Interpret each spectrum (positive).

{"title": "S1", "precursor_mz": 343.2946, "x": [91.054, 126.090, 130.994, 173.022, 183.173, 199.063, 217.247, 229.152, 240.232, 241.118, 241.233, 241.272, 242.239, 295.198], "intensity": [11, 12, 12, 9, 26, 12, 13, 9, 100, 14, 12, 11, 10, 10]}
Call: Ion formula C19H39N2O3+; adduct and structure open. Retention time: 329 s.

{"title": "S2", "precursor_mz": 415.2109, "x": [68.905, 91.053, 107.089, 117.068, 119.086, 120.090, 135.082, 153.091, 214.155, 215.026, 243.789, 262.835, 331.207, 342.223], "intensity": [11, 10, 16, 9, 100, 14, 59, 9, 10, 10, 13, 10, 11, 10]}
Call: Ion formula C24H31O6+; adduct and structure open. Retention time: 368 s.

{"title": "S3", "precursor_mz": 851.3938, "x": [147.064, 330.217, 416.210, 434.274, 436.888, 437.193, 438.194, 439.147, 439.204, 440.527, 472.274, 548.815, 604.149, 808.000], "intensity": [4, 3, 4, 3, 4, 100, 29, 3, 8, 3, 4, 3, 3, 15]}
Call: Tentative composition C48H60NaO12+. Retention time: 370 s.

{"title": "S4", "precursor_mz": 846.4417, "x": [119.085, 131.083, 134.067, 135.087, 226.114, 281.135, 295.093, 415.212, 415.294, 424.659, 437.191, 714.922, 807.999, 808.091], "intensity": [59, 10, 14, 12, 11, 15, 12, 25, 11, 13, 100, 12, 46, 11], "assignment": ["C9H11+", "", "", "", "", "", "", "C24H31O6+", "", "", "C33H25O+", "", "", ""]}
Call: Tentative composition C48H64NO12+. This ion alone may not settle the call. Retention time: 373 s.

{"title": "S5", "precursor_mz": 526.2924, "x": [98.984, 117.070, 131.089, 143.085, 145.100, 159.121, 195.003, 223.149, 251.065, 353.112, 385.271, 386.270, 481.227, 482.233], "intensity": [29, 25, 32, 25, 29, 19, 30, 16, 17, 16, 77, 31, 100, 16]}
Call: Tentative composition C27H45NO7P+. Retention time: 394 s.

{"title": "S6", "precursor_mz": 518.3206, "x": [89.007, 104.107, 146.981, 147.005, 184.080, 188.008, 313.185, 313.271, 313.321, 365.235, 459.250, 460.247, 461.250, 518.322], "intensity": [10, 26, 27, 9, 11, 10, 14, 18, 11, 12, 100, 31, 14, 17], "assignment": ["", "C5H14NO+", "C2H5NaO4P+", "", "", "C4H8NNaO4P+", "", "", "", "", "C21H41NaO7P+ (C3H9N lost)", "", "", "precursor"]}
Call: Likely the lipid LPC 16:0 (C24H50NO7P, [M+Na]+). Retention time: 410 s.

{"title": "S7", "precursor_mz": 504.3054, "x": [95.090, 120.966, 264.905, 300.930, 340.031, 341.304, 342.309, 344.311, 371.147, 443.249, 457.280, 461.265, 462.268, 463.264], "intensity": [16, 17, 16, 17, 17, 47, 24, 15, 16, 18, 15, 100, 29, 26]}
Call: Likely the lipid LPE 18:0 (C23H48NO7P, [M+Na]+). Retention time: 445 s.

{"title": "S8", "precursor_mz": 579.2929, "x": [113.131, 128.089, 184.074, 185.070, 190.120, 197.082, 222.888, 283.282, 300.809, 301.139, 302.146, 303.144, 303.200, 579.296], "intensity": [5, 5, 13, 5, 6, 6, 6, 5, 5, 100, 32, 9, 6, 6], "assignment": ["", "", "C9H12O4+•", "", "", "C10H13O4+", "", "", "", "C16H22NaO4+", "", "", "", "precursor"]}
Call: Tentative composition C32H44NaO8+. This scan alone may not settle the call. Retention time: 447 s.

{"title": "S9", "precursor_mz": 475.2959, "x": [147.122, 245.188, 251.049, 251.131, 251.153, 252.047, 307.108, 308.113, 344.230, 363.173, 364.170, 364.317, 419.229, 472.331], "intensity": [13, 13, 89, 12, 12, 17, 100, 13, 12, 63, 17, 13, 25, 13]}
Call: Tentative composition C28H44O4P+. Much of the strong signal is not assigned to this ion. Retention time: 520 s.

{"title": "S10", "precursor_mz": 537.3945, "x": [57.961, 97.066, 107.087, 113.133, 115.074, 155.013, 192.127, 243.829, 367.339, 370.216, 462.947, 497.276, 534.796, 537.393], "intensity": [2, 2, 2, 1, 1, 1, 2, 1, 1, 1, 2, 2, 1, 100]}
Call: Tentative composition C35H53O4+. Retention time: 527 s.

{"title": "S11", "precursor_mz": 816.5725, "x": [87.042, 120.971, 125.004, 184.073, 184.107, 185.076, 385.288, 537.398, 538.394, 539.398, 753.470, 754.499, 798.562, 816.575], "intensity": [6, 5, 6, 100, 7, 14, 7, 16, 10, 7, 7, 7, 5, 7], "assignment": ["", "", "", "C5H15NO4P+", "", "", "", "", "", "C31H55O7+", "", "C41H73NO9P+ (C3H10O lost)", "C44H81NO9P+ (H2O lost)", "precursor"]}
Call: Likely the lipid PC 36:3;O2 (C44H82NO10P, [M+H]+). Retention time: 547 s.

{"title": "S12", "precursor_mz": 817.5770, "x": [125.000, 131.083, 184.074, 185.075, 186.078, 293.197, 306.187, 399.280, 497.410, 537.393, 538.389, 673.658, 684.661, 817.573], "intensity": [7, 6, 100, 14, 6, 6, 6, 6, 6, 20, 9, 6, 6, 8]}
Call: Tentatively the lipid PC 36:3;O2 (C44H82NO10P, [M+H]+). What was isolated is the M+1 isotope of that ion. Retention time: 553 s.

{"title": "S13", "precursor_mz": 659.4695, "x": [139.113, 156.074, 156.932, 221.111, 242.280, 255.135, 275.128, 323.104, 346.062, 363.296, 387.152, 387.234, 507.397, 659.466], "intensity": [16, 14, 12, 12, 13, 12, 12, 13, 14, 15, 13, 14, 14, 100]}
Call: Tentative composition C34H68NaO10+. This ion alone may not settle the call. Retention time: 578 s.

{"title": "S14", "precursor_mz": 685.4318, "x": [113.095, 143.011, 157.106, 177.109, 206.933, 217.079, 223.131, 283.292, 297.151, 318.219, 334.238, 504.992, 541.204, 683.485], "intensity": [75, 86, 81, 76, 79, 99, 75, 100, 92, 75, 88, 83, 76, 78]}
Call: Tentative composition C42H63NaO4P+. This ion alone may not settle the call. Retention time: 590 s.

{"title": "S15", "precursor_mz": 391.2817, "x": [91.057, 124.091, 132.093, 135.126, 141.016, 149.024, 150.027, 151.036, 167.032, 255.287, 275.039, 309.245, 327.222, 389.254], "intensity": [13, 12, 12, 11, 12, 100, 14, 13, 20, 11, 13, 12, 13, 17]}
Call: Ion formula C24H39O4+; adduct and structure open. This scan alone may not settle the call. Retention time: 598 s.

{"title": "S16", "precursor_mz": 663.4526, "x": [107.091, 121.067, 383.133, 439.204, 440.204, 495.266, 495.381, 496.266, 551.328, 552.333, 607.390, 607.539, 608.393, 663.452], "intensity": [9, 9, 10, 18, 11, 100, 8, 33, 93, 51, 52, 8, 29, 21], "assignment": ["", "", "", "C26H32O4P+", "", "C30H40O4P+ (C12H24 lost)", "", "", "C34H48O4P+ (C8H16 lost)", "C34H49O4P+•", "C38H56O4P+ (C4H8 lost)", "", "", "precursor"]}
Call: Likely Tris(2,4-di-tert-butylphenyl)phosphate, CC(C)(C)c1ccc(OP(=O)(Oc2ccc(C(C)(C)C)cc2C(C)(C)C)Oc2ccc(C(C)(C)C)cc2C(C)(C)C)c(C(C)(C)C)c1 (C42H63O4P, [M+H]+). Class: Organic phosphoric acids and derivatives. Retention time: 603 s.
Candidates for C42H63O4P [M+H]+, with the chance of each: 79% Tris(2,4-di-tert-butylphenyl)phosphate, CC(C)(C)c1ccc(OP(=O)(Oc2ccc(C(C)(C)C)cc2C(C)(C)C)Oc2ccc(C(C)(C)C)cc2C(C)(C)C)c(C(C)(C)C)c1; 21% something else

{"title": "S17", "precursor_mz": 680.4792, "x": [439.211, 440.210, 495.264, 496.268, 497.281, 551.326, 552.334, 553.346, 607.390, 608.392, 663.452, 664.455, 665.453, 677.436], "intensity": [17, 9, 72, 34, 18, 100, 44, 15, 77, 35, 42, 24, 10, 14], "assignment": ["", "", "C30H40O4P+ (C12H27N lost)", "", "C30H42O4P+ (C12H25N lost)", "C34H48O4P+ (C8H19N lost)", "C34H49O4P+•", "C34H50O4P+ (C8H17N lost)", "C38H56O4P+ (C4H11N lost)", "", "C42H64O4P+ (NH3 lost)", "", "C41H64NO4P+•", ""]}
Call: Likely Tris(2,4-di-tert-butylphenyl)phosphate, CC(C)(C)c1ccc(OP(=O)(Oc2ccc(C(C)(C)C)cc2C(C)(C)C)Oc2ccc(C(C)(C)C)cc2C(C)(C)C)c(C(C)(C)C)c1 (C42H63O4P, [M+NH4]+). Class: Organic phosphoric acids and derivatives. Retention time: 608 s.
Candidates for C42H63O4P [M+NH4]+, with the chance of each: 78% Tris(2,4-di-tert-butylphenyl)phosphate, CC(C)(C)c1ccc(OP(=O)(Oc2ccc(C(C)(C)C)cc2C(C)(C)C)Oc2ccc(C(C)(C)C)cc2C(C)(C)C)c(C(C)(C)C)c1; 22% something else

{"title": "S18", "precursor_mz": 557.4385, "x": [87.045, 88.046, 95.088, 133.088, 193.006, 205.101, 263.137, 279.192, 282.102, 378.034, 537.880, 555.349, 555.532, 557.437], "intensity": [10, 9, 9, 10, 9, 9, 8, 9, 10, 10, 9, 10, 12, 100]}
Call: Tentative composition C30H62NaO7+. This ion alone may not settle the call. Retention time: 611 s.

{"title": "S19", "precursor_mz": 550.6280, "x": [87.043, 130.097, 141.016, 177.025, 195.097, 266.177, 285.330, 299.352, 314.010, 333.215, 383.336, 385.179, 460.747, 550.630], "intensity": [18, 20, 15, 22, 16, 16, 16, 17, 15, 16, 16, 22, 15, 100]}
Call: Tentative composition C38H80N+. Much of the strong signal is not assigned to this ion. Retention time: 636 s.

{"title": "S20", "precursor_mz": 537.5350, "x": [97.064, 193.983, 254.247, 281.293, 282.196, 282.280, 283.282, 299.304, 300.306, 381.801, 396.243, 535.370, 535.483, 537.530], "intensity": [9, 8, 9, 32, 8, 100, 33, 27, 17, 8, 8, 10, 9, 8], "assignment": ["C6H9O+", "", "C16H32NO+", "", "", "C18H36NO+", "", "C18H39N2O+", "", "", "", "", "", "precursor"]}
Call: Tentative composition C34H69N2O2+. Retention time: 648 s.
Candidates for C34H68N2O2 [M+H]+, with the chance of each: 29% N-[2-(hexadecanoylamino)ethyl]hexadecanamide, CCCCCCCCCCCCCCCC(=O)NCCNC(=O)CCCCCCCCCCCCCCC; 5% 2-hexyl-N-[2-(2-hexyldecanoylamino)ethyl]decanamide, CCCCCCCCC(CCCCCC)C(=O)NCCNC(=O)C(CCCCCC)CCCCCCCC; 66% something else

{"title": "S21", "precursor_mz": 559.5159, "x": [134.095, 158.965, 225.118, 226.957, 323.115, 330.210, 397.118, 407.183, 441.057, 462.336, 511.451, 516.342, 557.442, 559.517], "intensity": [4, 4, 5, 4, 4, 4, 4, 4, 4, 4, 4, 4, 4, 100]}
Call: Tentative composition C34H68N2NaO2+. This ion alone may not settle the call. Retention time: 649 s.

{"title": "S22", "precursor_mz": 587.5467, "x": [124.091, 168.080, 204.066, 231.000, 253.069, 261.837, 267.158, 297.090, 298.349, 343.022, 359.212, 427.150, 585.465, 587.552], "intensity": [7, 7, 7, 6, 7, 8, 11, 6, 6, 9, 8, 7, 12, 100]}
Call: Tentative composition C36H72N2NaO2+. This ion alone may not settle the call. Retention time: 651 s.

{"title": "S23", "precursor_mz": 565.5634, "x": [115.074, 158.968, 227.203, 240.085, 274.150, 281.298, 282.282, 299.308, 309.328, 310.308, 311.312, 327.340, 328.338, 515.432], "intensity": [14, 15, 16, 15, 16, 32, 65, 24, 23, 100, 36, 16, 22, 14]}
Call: Ion formula C36H73N2O2+; adduct and structure open. This scan alone may not settle the call. Much of the strong signal is not assigned to this ion. Retention time: 652 s.

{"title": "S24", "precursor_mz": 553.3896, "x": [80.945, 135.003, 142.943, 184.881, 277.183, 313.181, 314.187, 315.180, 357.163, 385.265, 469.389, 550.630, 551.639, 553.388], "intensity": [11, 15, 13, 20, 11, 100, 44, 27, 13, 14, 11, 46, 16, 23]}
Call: Tentative composition C33H54NaO5+. This scan alone may not settle the call. Much of the strong signal is not assigned to this ion. Retention time: 662 s.

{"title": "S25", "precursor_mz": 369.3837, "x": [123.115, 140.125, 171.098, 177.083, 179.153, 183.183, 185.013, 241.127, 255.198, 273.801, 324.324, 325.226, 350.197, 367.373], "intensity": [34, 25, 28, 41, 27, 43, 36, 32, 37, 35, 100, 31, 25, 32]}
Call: Tentative composition C23H49N2O+. Much of the strong signal is not assigned to this ion. Retention time: 663 s.

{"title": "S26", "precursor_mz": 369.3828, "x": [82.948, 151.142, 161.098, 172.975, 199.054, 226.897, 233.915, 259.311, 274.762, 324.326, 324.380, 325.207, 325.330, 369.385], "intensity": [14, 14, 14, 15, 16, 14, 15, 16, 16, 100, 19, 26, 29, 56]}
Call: Tentative composition C23H49N2O+. Retention time: 741 s.

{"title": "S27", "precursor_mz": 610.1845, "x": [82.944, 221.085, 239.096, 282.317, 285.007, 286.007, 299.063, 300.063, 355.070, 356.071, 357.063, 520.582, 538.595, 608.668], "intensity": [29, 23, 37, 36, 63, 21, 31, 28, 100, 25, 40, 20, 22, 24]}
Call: Reads as siloxane background ion. This scan alone may not settle the call. Retention time: 776 s.

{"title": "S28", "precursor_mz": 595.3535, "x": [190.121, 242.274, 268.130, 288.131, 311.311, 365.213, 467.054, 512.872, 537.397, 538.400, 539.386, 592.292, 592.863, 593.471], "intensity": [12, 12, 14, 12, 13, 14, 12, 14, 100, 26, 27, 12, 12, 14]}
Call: No confident match or formula. Retention time: 789 s.

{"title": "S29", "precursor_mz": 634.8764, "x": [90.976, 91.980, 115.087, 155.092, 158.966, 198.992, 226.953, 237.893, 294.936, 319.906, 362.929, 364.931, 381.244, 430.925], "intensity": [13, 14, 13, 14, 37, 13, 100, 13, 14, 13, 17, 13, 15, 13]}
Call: Reads as inorganic or metal-containing ion. This scan alone may not settle the call. Retention time: 793 s.

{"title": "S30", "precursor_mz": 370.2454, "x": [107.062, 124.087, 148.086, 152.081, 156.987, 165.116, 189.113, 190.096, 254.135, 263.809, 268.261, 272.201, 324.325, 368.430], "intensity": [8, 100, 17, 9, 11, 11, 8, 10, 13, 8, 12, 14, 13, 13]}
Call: By mass alone: 152.081 C7H10N3O+, 148.086 C8H10N3+. Retention time: 801 s.

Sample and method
Species: Mus musculus
Instrument: maXis
Study design: Metabolomes of organs from germ-free and specific pathogen free female mice were profiled to see how the microbiota shapes the chemistry of many body sites. Tissues were extracted with ethanol-water or methanol-water, with blanks and pooled mixes included.
This injection: health: healthy; sex: female; extract: ethanol-water (9:1); genotype: germ free; method: extraction ethanol-water (9:1); C18 positive ESI
Project: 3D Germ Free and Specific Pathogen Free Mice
